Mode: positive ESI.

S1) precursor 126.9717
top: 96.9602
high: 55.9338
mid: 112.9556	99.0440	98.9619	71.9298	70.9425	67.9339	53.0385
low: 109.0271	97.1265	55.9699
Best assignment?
Likely inorganic or metal-containing ion. RT = 823 s

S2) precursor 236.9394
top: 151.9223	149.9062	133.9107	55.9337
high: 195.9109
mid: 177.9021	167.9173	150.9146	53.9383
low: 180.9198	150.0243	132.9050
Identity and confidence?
Likely inorganic or metal-containing ion. RT = 831 s

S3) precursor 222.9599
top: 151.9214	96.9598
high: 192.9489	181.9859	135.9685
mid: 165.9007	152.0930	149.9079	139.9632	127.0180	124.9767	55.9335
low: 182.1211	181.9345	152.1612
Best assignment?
Likely inorganic or metal-containing ion. RT = 831 s

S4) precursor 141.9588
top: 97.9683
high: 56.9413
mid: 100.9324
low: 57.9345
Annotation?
Likely inorganic or metal-containing ion. RT = 833 s

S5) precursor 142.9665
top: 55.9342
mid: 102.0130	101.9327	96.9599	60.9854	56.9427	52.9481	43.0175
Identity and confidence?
Tentative composition C3H5Cl2O2+. Much of the strong signal is not assigned to this ion. RT = 835 s

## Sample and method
Mass spectrometer: 6545 Q-TOF LC/MS
Run type: blank
Title: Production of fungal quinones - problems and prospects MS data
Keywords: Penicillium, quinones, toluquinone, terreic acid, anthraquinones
